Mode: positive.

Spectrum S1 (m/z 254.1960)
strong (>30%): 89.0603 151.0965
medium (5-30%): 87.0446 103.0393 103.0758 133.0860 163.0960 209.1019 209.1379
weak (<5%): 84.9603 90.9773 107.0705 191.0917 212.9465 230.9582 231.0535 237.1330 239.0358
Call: Tentative composition C11H28NO5+. (p = 0.69). RT = 166 s.
Assigned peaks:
151.0965 C6H15O4+
133.0860 C6H13O3+
103.0758 C5H11O2+
103.0393 C4H7O3+
89.0603 C4H9O2+
87.0446 C4H7O2+

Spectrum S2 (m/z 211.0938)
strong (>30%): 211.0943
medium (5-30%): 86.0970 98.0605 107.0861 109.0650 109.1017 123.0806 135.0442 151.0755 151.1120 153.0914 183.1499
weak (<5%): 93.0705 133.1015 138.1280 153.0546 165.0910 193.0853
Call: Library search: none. No formula scored well. Small ions: 109.1017 C8H13+. RT = 168 s

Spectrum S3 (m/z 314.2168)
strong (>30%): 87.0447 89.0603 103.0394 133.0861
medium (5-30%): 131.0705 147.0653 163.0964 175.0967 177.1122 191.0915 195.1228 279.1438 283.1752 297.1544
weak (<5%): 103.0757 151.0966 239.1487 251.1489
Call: Tentative composition C13H32NO7+. (p = 0.59). RT = 170 s.
Assigned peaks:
283.1752 C12H27O7+ loss of CH5N
251.1489 C11H23O6+ loss of C2H9NO
195.1228 C8H19O5+
163.0964 C7H15O4+
151.0966 C6H15O4+
147.0653 C6H11O4+
133.0861 C6H13O3+
131.0705 C6H11O3+
103.0394 C4H7O3+
89.0603 C4H9O2+
87.0447 C4H7O2+

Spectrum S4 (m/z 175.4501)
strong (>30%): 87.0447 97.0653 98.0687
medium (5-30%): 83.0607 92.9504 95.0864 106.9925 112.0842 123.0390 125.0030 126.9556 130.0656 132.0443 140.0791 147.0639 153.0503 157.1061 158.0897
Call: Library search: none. No formula scored well. RT = 172 s

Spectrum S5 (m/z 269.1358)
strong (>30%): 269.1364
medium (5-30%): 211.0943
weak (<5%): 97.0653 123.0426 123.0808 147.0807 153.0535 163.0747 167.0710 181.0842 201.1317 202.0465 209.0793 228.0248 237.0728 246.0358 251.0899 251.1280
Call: Ion C12H22NaO5+, likely [M+Na]+ of C12H22O5; structure open. Class: Organooxygen compounds. (p = 0.89). RT = 175 s.
Assigned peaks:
269.1364 precursor
211.0943 C9H16NaO4+ loss of C3H6O
153.0535 C6H10NaO3+
123.0426 C5H8NaO2+
97.0653 C6H9O+

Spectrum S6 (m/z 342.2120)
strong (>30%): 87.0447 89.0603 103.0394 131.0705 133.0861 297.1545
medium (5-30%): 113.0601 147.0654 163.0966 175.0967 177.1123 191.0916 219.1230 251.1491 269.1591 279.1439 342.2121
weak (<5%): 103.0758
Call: [M+NH4]+ of C14H28O8; a weak lead is CCOC(=O)COCCOCCOCCOCCOCCO or something close to it. (p = 0.51). RT = 176 s.
Chance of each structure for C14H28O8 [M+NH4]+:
CCOC(=O)COCCOCCOCCOCCOCCO (0.42)
other (0.58)
Assigned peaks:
342.2121 precursor
297.1545 C12H25O8+ loss of C2H7N
279.1439 C12H23O7+ loss of C2H9NO
251.1491 C11H23O6+ loss of C3H9NO2
177.1123 C8H17O4+
175.0967 C8H15O4+
163.0966 C7H15O4+
147.0654 C6H11O4+
133.0861 C6H13O3+
131.0705 C6H11O3+
113.0601 C6H9O2+
103.0758 C5H11O2+
103.0394 C4H7O3+
89.0603 C4H9O2+
87.0447 C4H7O2+

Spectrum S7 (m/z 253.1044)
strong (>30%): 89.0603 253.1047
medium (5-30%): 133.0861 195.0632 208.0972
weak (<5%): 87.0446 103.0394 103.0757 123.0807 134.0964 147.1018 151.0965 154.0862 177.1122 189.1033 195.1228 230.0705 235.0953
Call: Tentative composition C11H18NaO5+. (p = 0.64). RT = 181 s.
Assigned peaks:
253.1047 precursor
195.0632 C8H12NaO4+ loss of C3H6O
177.1122 C8H17O4+ loss of C3HNaO
151.0965 C6H15O4+
133.0861 C6H13O3+
103.0757 C5H11O2+
89.0603 C4H9O2+
87.0446 C4H7O2+

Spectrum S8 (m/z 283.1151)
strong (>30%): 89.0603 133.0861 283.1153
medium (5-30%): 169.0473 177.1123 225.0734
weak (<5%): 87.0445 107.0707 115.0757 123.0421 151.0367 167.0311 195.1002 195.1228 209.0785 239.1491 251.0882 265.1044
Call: Tentative composition C12H20NaO6+. (p = 0.65). RT = 181 s.
Assigned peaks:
283.1153 precursor
225.0734 C9H14NaO5+ loss of C3H6O
177.1123 C8H17O4+
169.0473 C6H10NaO4+
133.0861 C6H13O3+
89.0603 C4H9O2+

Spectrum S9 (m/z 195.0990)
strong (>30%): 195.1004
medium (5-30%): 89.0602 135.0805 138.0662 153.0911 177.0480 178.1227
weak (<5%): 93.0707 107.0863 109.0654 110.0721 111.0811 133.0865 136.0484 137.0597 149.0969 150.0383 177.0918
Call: Tentative composition C9H16NaO3+. (p = 0.67). RT = 185 s.
Assigned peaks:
195.1004 precursor
153.0911 C9H13O2+ loss of H3NaO
135.0805 C9H11O+ loss of H5NaO2
133.0865 C6H13O3+ loss of C3H3Na
111.0811 C7H11O+ loss of C2H5NaO2
109.0654 C7H9O+ loss of C2H7NaO2
107.0863 C8H11+ loss of CH5NaO3
93.0707 C7H9+
89.0602 C4H9O2+

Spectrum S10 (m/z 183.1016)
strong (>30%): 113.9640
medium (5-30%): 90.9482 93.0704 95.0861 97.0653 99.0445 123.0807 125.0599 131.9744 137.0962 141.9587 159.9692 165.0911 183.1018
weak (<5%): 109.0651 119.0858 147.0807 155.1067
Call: Ion C10H15O3+, likely [M+H]+ of C10H14O3; structure open. Much of the strong signal is not assigned to this ion. RT = 188 s

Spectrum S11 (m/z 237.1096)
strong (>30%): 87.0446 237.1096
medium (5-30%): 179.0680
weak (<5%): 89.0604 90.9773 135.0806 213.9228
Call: Ion C11H18NaO4+, likely [M+Na]+ of C11H18O4; structure open. (p = 0.79). RT = 189 s.
Assigned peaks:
237.1096 precursor
179.0680 C8H12NaO3+ loss of C3H6O
87.0446 C4H7O2+

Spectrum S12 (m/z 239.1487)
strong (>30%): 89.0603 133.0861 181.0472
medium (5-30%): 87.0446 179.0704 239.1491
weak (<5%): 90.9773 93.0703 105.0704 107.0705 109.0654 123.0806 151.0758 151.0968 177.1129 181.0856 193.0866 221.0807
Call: [M+H]+ of C10H22O6; a weak lead is pentaethylene glycol, OCCOCCOCCOCCOCCO or something close to it. Class: Organooxygen compounds. (p = 0.58). RT = 191 s.
Chance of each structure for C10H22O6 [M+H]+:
pentaethylene glycol, OCCOCCOCCOCCOCCO (0.43)
other (0.57)
Assigned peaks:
239.1491 precursor
151.0968 C6H15O4+ loss of C4H8O2
133.0861 C6H13O3+
89.0603 C4H9O2+
87.0446 C4H7O2+

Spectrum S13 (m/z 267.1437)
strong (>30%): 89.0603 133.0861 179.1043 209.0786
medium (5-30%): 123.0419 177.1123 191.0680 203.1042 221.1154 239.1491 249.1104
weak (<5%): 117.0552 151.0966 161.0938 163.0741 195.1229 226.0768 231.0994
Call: Composition C11H23O7+; not identified further. A better scan would help confirm this. RT = 195 s

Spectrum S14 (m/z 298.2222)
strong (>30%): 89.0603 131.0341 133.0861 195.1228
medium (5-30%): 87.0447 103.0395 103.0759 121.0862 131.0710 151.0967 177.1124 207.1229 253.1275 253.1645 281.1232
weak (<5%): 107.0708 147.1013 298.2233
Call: Tentative composition C13H32NO6+. (p = 0.61). RT = 196 s.
Assigned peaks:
298.2233 precursor
253.1645 C11H25O6+ loss of C2H7N
195.1228 C8H19O5+
151.0967 C6H15O4+
147.1013 C7H15O3+
133.0861 C6H13O3+
131.0710 C6H11O3+
131.0341 C5H7O4+
121.0862 C5H13O3+
107.0708 C4H11O3+
103.0759 C5H11O2+
103.0395 C4H7O3+
89.0603 C4H9O2+
87.0447 C4H7O2+

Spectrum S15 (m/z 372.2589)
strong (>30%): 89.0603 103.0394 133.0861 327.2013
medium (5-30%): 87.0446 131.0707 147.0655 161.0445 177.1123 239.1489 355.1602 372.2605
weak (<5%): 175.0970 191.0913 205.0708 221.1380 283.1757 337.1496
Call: Ion C16H38NO8+, likely [M+NH4]+ of C16H34O8; structure open. (p = 0.85). RT = 199 s.
Chance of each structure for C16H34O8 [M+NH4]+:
CCOCCOCCOCCOCCOCCOCCOCCO (0.30)
CCC(O)COCCOCCOCCOCCOCCOCCO (0.05)
other (0.65)
Assigned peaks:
372.2605 precursor
327.2013 C14H31O8+ loss of C2H7N
283.1757 C12H27O7+ loss of C4H11NO
239.1489 C10H23O6+
177.1123 C8H17O4+
161.0445 C6H9O5+
147.0655 C6H11O4+
133.0861 C6H13O3+
131.0707 C6H11O3+
103.0394 C4H7O3+
89.0603 C4H9O2+
87.0446 C4H7O2+

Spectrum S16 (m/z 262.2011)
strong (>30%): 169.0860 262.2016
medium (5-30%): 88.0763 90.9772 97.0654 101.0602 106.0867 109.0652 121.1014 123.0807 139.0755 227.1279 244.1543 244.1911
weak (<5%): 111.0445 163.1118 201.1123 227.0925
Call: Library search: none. Ranked ion formulas (unconfirmed): C13H28NO4+ (score 0.89, explains 62%). Top candidate: [M+H]+ of C13H27NO4. Under C13H28NO4+: fragments: 244.1911 C13H26NO3+, 163.1118 C11H15O+, 139.0755 C8H11O2+, 121.1014 C9H13+, 111.0445 C6H7O2+, 109.0652 C7H9O+, 106.0867 C4H12NO2+, 101.0602 C5H9O2+, 97.0654 C6H9O+, 88.0763 C4H10NO+. Neutral losses: H2O to 244.1911. RT = 205 s

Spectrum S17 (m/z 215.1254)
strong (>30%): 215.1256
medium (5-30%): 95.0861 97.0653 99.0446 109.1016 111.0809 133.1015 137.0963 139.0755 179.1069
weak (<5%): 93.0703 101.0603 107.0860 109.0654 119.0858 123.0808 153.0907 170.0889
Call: Ion C9H20NaO4+, likely [M+Na]+ of C9H20O4; structure open. This ion alone may not settle the call. (p = 0.74). RT = 209 s.
Assigned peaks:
215.1256 precursor
137.0963 C9H13O+ loss of H7NaO3
119.0858 C9H11+ loss of H9NaO4
111.0809 C7H11O+
109.1016 C8H13+
109.0654 C7H9O+
107.0860 C8H11+
101.0603 C5H9O2+
99.0446 C5H7O2+
97.0653 C6H9O+
95.0861 C7H11+
93.0703 C7H9+

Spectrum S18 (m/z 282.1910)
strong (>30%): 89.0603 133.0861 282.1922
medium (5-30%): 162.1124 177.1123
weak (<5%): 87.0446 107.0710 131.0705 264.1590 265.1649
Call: Likely 18-Crown-6, C1COCCOCCOCCOCCOCCO1 (C12H24O6, [M+NH4]+). Class: Organooxygen compounds. (p = 0.79). RT = 212 s.
Chance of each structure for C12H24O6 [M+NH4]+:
18-Crown-6, C1COCCOCCOCCOCCOCCO1 (0.79)
other (0.21)
Assigned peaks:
282.1922 precursor
177.1123 C8H17O4+
162.1124 C7H16NO3+
133.0861 C6H13O3+
89.0603 C4H9O2+
87.0446 C4H7O2+

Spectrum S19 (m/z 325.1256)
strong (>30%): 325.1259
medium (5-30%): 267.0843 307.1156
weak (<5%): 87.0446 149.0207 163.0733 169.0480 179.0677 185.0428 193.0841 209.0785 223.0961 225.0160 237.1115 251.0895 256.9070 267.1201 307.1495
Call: Ion C14H22NaO7+, likely [M+Na]+ of C14H22O7; structure open. (p = 0.87). RT = 213 s.
Assigned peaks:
325.1259 precursor
307.1156 C14H20NaO6+ loss of H2O
267.1201 C12H20NaO5+ loss of C2H2O2
267.0843 C11H16NaO6+ loss of C3H6O
251.0895 C11H16NaO5+ loss of C3H6O2
209.0785 C9H14NaO4+
193.0841 C9H14NaO3+
185.0428 C6H10NaO5+
179.0677 C8H12NaO3+
169.0480 C6H10NaO4+
163.0733 C8H12NaO2+
149.0207 C6H6NaO3+
87.0446 C4H7O2+

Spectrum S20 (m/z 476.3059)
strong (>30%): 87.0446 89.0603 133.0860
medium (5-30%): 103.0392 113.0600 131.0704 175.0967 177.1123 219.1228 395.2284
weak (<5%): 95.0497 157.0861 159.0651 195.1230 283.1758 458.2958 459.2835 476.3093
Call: [M+NH4]+ of C20H42O11; a weak lead is decaethylene glycol, OCCOCCOCCOCCOCCOCCOCCOCCOCCOCCO or something close to it. Class: Organooxygen compounds. (p = 0.69). RT = 216 s.
Chance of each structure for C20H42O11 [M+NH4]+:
decaethylene glycol, OCCOCCOCCOCCOCCOCCOCCOCCOCCOCCO (0.36)
COC(COCCOCCOCCOCCOCCOCCOCCOCCO)OC (0.03)
other (0.61)
Assigned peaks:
476.3093 precursor
395.2284 C18H35O9+ loss of C2H11NO2
219.1228 C10H19O5+
177.1123 C8H17O4+
175.0967 C8H15O4+
157.0861 C8H13O3+
133.0860 C6H13O3+
131.0704 C6H11O3+
113.0600 C6H9O2+
103.0392 C4H7O3+
95.0497 C6H7O+
89.0603 C4H9O2+
87.0446 C4H7O2+

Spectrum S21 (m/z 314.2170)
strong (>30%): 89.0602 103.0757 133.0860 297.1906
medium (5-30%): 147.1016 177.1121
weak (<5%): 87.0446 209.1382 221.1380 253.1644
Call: Likely hexaethylene glycol monomethyl ether, COCCOCCOCCOCCOCCOCCO (C13H28O7, [M+NH4]+). Class: Organooxygen compounds. (p = 0.80). RT = 218 s.
Chance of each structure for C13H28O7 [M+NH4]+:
hexaethylene glycol monomethyl ether, COCCOCCOCCOCCOCCOCCO (0.80)
other (0.20)
Assigned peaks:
297.1906 C13H29O7+ loss of NH3
147.1016 C7H15O3+
133.0860 C6H13O3+
103.0757 C5H11O2+
89.0602 C4H9O2+

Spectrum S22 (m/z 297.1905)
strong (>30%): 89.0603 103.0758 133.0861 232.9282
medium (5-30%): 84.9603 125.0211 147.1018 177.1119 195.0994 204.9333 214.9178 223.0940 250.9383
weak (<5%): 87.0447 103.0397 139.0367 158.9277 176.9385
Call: [M+H]+ of C13H28O7; best candidate, uncertain: hexaethylene glycol monomethyl ether, COCCOCCOCCOCCOCCOCCO. (p = 0.67). RT = 219 s.
Chance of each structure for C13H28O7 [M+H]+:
hexaethylene glycol monomethyl ether, COCCOCCOCCOCCOCCOCCO (0.67)
other (0.33)
Assigned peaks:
177.1119 C8H17O4+
147.1018 C7H15O3+
133.0861 C6H13O3+
103.0758 C5H11O2+
89.0603 C4H9O2+
87.0447 C4H7O2+

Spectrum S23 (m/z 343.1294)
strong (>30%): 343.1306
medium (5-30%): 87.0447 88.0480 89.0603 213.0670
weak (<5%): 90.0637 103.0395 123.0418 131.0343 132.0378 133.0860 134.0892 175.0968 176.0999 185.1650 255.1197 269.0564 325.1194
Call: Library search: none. No formula scored well. Neutral losses: H2O to 325.1194. Small ions: 133.0860 C6H13O3+, 131.0343 C5H7O4+, 103.0395 C4H7O3+, 89.0603 C4H9O2+, 87.0447 C4H7O2+. Possible markers: 133.0860 (polyethylene glycol unit), 89.0603 (polyethylene glycol unit). RT = 225 s

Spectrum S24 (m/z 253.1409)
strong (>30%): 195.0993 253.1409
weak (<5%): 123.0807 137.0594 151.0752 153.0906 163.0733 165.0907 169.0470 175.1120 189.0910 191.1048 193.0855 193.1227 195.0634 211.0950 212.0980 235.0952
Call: Ion C12H22NaO4+, likely [M+Na]+ of C12H22O4; structure open. (p = 0.71). RT = 225 s.
Assigned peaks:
253.1409 precursor
195.0993 C9H16NaO3+ loss of C3H6O

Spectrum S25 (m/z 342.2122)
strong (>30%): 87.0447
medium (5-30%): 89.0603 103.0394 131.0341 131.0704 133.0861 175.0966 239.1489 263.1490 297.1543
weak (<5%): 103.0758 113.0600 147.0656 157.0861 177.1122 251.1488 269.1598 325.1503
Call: Ion C14H32NO8+, likely [M+NH4]+ of C14H28O8; structure open. (p = 0.90). RT = 226 s.
Chance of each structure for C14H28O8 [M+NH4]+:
CCOC(=O)COCCOCCOCCOCCOCCO (0.06)
formylmethyl hexaethylene glycol, O=CCOCCOCCOCCOCCOCCOCCO (0.06)
other (0.88)
Assigned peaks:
297.1543 C12H25O8+ loss of C2H7N
263.1490 C12H23O6+ loss of C2H9NO2
239.1489 C10H23O6+
175.0966 C8H15O4+
133.0861 C6H13O3+
131.0704 C6H11O3+
131.0341 C5H7O4+
103.0394 C4H7O3+
89.0603 C4H9O2+
87.0447 C4H7O2+

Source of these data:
Mass spectrometer: Q Exactive
Run type: blank
Dataset: Ocean Xenobiotoc PPL Extraction Efficiency Experiment
